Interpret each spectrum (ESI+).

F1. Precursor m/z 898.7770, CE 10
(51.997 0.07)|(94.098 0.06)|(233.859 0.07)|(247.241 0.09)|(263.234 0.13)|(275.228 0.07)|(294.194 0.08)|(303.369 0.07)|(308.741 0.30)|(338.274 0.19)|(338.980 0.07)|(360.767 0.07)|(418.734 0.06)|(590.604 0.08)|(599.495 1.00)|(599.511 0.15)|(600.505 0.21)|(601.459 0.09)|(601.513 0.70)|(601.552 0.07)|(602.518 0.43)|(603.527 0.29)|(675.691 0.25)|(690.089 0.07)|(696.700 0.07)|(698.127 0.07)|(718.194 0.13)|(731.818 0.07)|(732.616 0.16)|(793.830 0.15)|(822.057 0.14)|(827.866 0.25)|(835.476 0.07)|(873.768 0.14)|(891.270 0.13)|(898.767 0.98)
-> Ion formula C57H104NO6+; adduct and structure open. A better scan would help confirm this. tR 9.0 min.

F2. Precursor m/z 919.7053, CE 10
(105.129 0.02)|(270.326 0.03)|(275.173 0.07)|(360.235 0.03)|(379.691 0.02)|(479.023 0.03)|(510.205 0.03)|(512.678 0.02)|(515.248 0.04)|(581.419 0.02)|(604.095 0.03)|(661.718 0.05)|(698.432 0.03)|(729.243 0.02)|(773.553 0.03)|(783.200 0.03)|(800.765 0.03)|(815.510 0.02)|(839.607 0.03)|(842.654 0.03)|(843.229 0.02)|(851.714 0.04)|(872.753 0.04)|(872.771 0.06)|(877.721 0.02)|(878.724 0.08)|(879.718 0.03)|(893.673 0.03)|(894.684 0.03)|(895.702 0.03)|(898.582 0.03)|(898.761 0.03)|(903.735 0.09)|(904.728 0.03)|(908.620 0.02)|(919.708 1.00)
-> Best ion formula, uncertain: C57H100KO6+. This ion alone may not settle the call. tR 9.0 min.

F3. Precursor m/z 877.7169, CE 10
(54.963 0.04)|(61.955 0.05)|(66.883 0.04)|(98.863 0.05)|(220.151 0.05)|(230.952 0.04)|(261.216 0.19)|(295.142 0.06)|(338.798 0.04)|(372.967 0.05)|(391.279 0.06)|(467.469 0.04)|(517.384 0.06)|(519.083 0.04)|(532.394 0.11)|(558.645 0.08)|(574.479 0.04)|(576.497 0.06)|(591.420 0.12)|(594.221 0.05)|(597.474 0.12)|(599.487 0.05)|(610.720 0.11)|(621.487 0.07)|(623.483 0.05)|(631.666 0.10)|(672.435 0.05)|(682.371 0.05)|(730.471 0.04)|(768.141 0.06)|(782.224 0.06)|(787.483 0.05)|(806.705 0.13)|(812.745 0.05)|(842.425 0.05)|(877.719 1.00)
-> Best ion formula, uncertain: C55H98NaO6+. This ion alone may not settle the call. tR 9.0 min.

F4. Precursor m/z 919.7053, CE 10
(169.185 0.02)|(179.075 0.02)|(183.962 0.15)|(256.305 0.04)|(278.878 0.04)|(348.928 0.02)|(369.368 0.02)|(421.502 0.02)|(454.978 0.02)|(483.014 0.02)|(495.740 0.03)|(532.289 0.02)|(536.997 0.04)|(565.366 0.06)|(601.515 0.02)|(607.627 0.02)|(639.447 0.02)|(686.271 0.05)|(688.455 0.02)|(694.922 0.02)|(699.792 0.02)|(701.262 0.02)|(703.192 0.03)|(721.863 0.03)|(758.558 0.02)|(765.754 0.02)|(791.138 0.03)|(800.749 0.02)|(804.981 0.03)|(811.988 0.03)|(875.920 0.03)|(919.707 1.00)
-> Best ion formula, uncertain: C57H100KO6+. This ion alone may not settle the call. tR 9.0 min.

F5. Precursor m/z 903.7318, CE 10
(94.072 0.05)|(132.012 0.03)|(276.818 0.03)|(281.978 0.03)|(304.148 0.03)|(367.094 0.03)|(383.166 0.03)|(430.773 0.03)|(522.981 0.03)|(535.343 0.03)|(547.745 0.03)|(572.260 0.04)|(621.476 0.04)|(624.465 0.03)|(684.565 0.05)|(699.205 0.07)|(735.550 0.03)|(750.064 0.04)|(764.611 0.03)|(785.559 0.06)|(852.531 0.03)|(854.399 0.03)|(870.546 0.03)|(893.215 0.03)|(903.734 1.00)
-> Best ion formula, uncertain: C59H99O6+. A better scan would help confirm this. tR 9.0 min.

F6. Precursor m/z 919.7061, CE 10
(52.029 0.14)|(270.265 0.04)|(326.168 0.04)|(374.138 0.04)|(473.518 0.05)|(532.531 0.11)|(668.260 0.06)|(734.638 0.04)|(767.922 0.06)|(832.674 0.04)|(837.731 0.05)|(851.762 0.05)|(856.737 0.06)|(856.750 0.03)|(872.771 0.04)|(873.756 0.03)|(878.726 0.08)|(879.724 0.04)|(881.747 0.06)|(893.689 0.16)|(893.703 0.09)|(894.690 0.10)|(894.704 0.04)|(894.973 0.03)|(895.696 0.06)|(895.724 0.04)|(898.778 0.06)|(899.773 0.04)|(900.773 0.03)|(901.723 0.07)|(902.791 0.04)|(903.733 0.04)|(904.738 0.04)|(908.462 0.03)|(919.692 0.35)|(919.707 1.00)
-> Ion formula C57H100KO6+; adduct and structure open. This ion alone may not settle the call. tR 9.0 min.

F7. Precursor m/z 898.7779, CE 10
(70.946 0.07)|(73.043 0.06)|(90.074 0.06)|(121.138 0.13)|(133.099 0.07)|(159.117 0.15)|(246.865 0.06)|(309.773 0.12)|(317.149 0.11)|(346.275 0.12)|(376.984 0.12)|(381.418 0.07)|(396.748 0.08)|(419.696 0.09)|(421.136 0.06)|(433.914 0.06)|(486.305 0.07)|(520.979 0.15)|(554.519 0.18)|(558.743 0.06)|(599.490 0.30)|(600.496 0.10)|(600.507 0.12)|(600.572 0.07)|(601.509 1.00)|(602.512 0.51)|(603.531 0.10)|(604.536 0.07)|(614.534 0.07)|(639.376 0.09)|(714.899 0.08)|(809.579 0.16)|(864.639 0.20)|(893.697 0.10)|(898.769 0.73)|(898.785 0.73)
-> Ion formula C57H104NO6+; adduct and structure open. tR 9.0 min.

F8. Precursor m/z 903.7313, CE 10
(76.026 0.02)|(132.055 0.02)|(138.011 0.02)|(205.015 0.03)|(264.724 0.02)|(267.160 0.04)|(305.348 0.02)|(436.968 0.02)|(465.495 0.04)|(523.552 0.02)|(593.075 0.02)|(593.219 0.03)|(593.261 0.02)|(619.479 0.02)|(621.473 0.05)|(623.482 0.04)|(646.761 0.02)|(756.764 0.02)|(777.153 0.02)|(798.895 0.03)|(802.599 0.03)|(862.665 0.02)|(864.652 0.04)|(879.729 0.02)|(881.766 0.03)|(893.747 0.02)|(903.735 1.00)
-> Best ion formula, uncertain: C59H99O6+. A better scan would help confirm this. tR 9.0 min.

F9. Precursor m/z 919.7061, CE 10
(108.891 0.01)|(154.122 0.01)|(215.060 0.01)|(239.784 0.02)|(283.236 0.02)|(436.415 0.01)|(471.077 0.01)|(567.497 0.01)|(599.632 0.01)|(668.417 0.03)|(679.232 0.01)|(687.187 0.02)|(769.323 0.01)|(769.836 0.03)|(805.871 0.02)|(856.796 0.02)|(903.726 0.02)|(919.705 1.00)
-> Best ion formula, uncertain: C57H100KO6+. This ion alone may not settle the call. tR 9.1 min.

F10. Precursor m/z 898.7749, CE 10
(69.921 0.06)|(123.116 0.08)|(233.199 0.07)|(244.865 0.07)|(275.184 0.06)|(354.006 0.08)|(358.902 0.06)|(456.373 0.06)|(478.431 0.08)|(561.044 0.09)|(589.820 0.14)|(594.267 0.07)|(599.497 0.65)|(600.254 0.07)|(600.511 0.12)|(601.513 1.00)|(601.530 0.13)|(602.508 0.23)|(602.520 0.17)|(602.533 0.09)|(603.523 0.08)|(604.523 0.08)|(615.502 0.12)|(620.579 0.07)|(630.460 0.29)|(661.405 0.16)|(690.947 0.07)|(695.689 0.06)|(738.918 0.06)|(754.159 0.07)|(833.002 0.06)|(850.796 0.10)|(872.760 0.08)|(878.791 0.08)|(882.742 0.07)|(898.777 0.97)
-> Best ion formula, uncertain: C57H104NO6+. A better scan would help confirm this. tR 9.1 min.

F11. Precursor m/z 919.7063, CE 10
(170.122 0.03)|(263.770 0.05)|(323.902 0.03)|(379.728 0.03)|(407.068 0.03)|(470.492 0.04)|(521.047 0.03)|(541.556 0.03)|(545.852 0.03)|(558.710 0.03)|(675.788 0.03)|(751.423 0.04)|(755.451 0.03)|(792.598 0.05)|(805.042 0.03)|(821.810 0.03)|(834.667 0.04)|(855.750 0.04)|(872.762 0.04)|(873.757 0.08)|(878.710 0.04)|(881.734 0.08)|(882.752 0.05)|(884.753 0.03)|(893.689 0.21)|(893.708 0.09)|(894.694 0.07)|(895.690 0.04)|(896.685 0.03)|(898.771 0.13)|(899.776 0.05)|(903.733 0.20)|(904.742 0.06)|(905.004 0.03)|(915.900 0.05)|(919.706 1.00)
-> Ion formula C57H100KO6+; adduct and structure open. This ion alone may not settle the call. tR 9.1 min.

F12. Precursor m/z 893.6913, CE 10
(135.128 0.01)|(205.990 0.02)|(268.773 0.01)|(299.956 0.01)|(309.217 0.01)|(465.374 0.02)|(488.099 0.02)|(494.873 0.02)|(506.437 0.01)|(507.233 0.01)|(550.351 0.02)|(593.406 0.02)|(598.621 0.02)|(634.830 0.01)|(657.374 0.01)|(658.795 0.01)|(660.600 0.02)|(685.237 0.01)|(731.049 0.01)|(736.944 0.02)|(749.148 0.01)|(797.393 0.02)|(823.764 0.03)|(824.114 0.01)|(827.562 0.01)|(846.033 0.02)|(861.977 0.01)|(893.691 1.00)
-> Best ion formula, uncertain: C55H98KO6+. This ion alone may not settle the call. tR 9.1 min.

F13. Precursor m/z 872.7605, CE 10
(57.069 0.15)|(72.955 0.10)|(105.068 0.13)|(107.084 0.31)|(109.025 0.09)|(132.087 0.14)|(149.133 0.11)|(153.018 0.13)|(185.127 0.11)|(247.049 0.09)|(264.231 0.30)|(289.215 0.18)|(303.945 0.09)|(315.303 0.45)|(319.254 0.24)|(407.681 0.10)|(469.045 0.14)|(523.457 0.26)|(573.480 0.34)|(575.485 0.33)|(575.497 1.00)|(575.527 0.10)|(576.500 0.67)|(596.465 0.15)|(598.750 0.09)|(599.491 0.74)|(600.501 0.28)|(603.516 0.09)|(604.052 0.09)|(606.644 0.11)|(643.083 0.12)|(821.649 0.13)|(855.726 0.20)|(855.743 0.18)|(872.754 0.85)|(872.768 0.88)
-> Best ion formula, uncertain: C55H102NO6+. tR 9.1 min.

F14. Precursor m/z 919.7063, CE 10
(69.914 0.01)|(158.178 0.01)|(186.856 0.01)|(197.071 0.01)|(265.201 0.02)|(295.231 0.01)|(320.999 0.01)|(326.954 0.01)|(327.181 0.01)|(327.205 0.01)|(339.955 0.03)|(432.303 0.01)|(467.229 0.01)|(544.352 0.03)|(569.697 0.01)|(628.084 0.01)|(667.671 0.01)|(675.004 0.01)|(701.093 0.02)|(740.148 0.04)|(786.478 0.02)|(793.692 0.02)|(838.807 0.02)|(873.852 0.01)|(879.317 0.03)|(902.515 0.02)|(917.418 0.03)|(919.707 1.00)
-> Ion formula C57H100KO6+; adduct and structure open. This ion alone may not settle the call. tR 9.1 min.

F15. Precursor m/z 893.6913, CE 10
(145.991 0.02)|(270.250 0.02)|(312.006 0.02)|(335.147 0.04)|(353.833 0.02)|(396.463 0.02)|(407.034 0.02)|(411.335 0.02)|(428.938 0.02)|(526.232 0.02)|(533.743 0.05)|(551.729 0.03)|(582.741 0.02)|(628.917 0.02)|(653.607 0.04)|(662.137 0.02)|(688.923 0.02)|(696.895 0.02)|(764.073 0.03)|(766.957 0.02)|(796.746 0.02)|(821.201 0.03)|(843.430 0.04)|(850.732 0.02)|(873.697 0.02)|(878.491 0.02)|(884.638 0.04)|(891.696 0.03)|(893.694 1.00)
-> Best ion formula, uncertain: C55H98KO6+. This ion alone may not settle the call. tR 9.1 min.

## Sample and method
Instrument: Waters SYNAPT G2-S
